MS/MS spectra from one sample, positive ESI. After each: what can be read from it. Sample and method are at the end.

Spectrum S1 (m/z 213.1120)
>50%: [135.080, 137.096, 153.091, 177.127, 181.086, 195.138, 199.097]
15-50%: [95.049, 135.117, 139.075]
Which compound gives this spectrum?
Ion formula C11H17O4+; adduct and structure open. tR 15.5 min.
Fragment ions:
95.049: C6H7O+ loss of C5H10O3
135.080: C9H11O+ loss of C2H6O3
135.117: C10H15+ loss of CH2O4
137.096: C9H13O+ loss of C2H4O3
139.075: C8H11O2+ loss of C3H6O2
153.091: C9H13O2+ loss of C2H4O2
181.086: C10H13O3+ loss of CH4O
199.097: C10H15O4+ loss of CH2

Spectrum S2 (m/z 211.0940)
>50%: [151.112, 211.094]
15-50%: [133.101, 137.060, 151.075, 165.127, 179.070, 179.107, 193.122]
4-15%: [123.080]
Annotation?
Ion C9H16NaO4+, likely [M+Na]+ of C9H16O4; structure open. tR 15.5 min.

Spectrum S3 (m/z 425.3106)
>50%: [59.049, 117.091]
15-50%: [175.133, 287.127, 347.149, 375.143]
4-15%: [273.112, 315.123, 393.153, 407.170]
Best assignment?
[M+H]+ of C21H44O8, probably PPG (7), CC(O)COC(C)COC(C)COC(C)COC(C)COC(C)COC(C)CO. tR 15.5 min.
Chance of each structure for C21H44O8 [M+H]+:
PPG (7), CC(O)COC(C)COC(C)COC(C)COC(C)COC(C)COC(C)CO (0.79)
none of these (0.21)
Fragment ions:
59.049: C3H7O+
117.091: C6H13O2+
175.133: C9H19O3+

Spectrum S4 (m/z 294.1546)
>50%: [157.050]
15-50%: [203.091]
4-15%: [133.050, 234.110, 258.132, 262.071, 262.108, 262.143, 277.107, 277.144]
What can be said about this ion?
[M+NH4]+ of C12H20O7; probably Triethyl citrate, CCOC(=O)CC(O)(CC(=O)OCC)C(=O)OCC or a near isomer. tR 15.3 min.
Chance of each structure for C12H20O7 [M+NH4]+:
Triethyl citrate, CCOC(=O)CC(O)(CC(=O)OCC)C(=O)OCC (0.12)
none of these (0.88)
Fragment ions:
133.050: C5H9O4+ loss of C7H15NO3
157.050: C7H9O4+ loss of C5H15NO3
203.091: C9H15O5+ loss of C3H9NO2

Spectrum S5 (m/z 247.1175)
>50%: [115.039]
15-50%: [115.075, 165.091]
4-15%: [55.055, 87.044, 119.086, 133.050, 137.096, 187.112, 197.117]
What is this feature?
Ion C11H19O6+, likely [M+H]+ of C11H18O6; structure open. tR 15.5 min.
Fragment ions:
55.055: C4H7+ loss of C7H12O6
87.044: C4H7O2+ loss of C7H12O4
115.039: C5H7O3+ loss of C6H12O3
115.075: C6H11O2+ loss of C5H8O4
119.086: C9H11+ loss of C2H8O6
133.050: C5H9O4+ loss of C6H10O2
137.096: C9H13O+ loss of C2H6O5
165.091: C10H13O2+ loss of CH6O4

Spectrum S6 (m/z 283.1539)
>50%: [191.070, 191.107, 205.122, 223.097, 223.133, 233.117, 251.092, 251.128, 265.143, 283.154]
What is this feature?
Ion formula C15H23O5+; adduct and structure open. A better scan would help confirm this. tR 15.6 min.
Fragment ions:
191.107: C12H15O2+ loss of C3H8O3
205.122: C13H17O2+ loss of C2H6O3
223.097: C12H15O4+ loss of C3H8O
223.133: C13H19O3+ loss of C2H4O2
233.117: C14H17O3+ loss of CH6O2
251.128: C14H19O4+ loss of CH4O
265.143: C15H21O4+ loss of H2O
283.154: C15H23O5+ (precursor)

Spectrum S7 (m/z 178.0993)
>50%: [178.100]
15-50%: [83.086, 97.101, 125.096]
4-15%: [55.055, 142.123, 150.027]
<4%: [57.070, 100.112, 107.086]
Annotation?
Ion C8H17ClNO+, likely [M+H]+ of C8H16ClNO; structure open. tR 15.2 min.
Chance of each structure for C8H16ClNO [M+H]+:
8-chlorooctanamide, NC(=O)CCCCCCCCl (0.34)
3-chlorooctanamide, CCCCCC(Cl)CC(N)=O (0.06)
none of these (0.60)
Fragment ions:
55.055: C4H7+ loss of C4H10ClNO
57.070: C4H9+ loss of C4H8ClNO
83.086: C6H11+ loss of C2H6ClNO
97.101: C7H13+ loss of CH4ClNO
100.112: C6H14N+ loss of C2H3ClO
142.123: C8H16NO+ loss of HCl
178.100: C8H17ClNO+ (precursor)

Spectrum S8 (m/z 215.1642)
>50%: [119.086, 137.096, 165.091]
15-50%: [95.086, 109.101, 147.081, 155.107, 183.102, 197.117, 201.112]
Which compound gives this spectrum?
Ion C12H23O3+, likely [M+H]+ of C12H22O3; structure open. tR 15.4 min.
Fragment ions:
95.086: C7H11+ loss of C5H12O3
109.101: C8H13+ loss of C4H10O3
119.086: C9H11+ loss of C3H12O3
137.096: C9H13O+ loss of C3H10O2
155.107: C9H15O2+ loss of C3H8O

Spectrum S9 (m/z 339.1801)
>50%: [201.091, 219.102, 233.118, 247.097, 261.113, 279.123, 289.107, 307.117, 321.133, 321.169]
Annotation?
Ion C18H27O6+, likely [M+H]+ of C18H26O6; structure open. tR 15.5 min.
Fragment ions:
219.102: C13H15O3+ loss of C5H12O3
233.118: C14H17O3+ loss of C4H10O3
261.113: C15H17O4+ loss of C3H10O2
279.123: C15H19O5+ loss of C3H8O
321.169: C18H25O5+ loss of H2O

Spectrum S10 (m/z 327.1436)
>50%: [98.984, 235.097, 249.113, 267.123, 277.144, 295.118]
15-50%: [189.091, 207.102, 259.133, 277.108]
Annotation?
Ion C16H23O7+, likely [M+H]+ of C16H22O7; structure open. tR 15.4 min.
Fragment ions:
189.091: C12H13O2+ loss of C4H10O5
207.102: C12H15O3+ loss of C4H8O4
235.097: C13H15O4+ loss of C3H8O3
249.113: C14H17O4+ loss of C2H6O3
267.123: C14H19O5+ loss of C2H4O2
277.108: C15H17O5+ loss of CH6O2
295.118: C15H19O6+ loss of CH4O

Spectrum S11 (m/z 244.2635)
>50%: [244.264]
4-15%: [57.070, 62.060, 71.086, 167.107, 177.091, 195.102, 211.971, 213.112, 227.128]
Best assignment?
Ion C15H34NO+, likely [M+H]+ of C15H33NO; structure open. tR 15.5 min.

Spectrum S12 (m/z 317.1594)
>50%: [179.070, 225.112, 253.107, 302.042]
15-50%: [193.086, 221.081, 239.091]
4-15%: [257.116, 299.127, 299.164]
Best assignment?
Ion C15H25O7+, likely [M+H]+ of C15H24O7; structure open. tR 15.6 min.
Fragment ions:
221.081: C12H13O4+ loss of C3H12O3
225.112: C12H17O4+ loss of C3H8O3
239.091: C12H15O5+ loss of C3H10O2
253.107: C13H17O5+ loss of C2H8O2

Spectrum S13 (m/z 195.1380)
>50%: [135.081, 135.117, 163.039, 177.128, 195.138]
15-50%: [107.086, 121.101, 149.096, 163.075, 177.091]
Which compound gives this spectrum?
Ion formula C12H19O2+; adduct and structure open. tR 15.4 min.
Fragment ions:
107.086: C8H11+ loss of C4H8O2
121.101: C9H13+ loss of C3H6O2
135.081: C9H11O+ loss of C3H8O
135.117: C10H15+ loss of C2H4O2
149.096: C10H13O+ loss of C2H6O
177.128: C12H17O+ loss of H2O
195.138: C12H19O2+ (precursor)

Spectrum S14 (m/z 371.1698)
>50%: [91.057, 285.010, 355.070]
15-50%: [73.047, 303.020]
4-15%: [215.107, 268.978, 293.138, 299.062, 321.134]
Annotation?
Reads as siloxane background ion. tR 15.5 min.

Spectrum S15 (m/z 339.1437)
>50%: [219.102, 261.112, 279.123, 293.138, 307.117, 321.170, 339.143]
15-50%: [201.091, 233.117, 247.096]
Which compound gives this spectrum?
Ion C17H23O7+, likely [M+H]+ of C17H22O7; structure open. tR 15.4 min.
Fragment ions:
201.091: C13H13O2+ loss of C4H10O5
219.102: C13H15O3+ loss of C4H8O4
233.117: C14H17O3+ loss of C3H6O4
247.096: C14H15O4+ loss of C3H8O3
261.112: C15H17O4+ loss of C2H6O3
279.123: C15H19O5+ loss of C2H4O2
293.138: C16H21O5+ loss of CH2O2
307.117: C16H19O6+ loss of CH4O
339.143: C17H23O7+ (precursor)

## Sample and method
Source given for the study: environmental samples
Study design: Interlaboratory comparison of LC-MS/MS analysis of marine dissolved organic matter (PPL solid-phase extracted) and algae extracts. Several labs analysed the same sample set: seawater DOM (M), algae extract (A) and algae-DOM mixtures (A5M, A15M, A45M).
Sample metadata: extract: PPL solid-phase extraction; method: laboratory 24; material: algae extract 15% in marine DOM
Dataset: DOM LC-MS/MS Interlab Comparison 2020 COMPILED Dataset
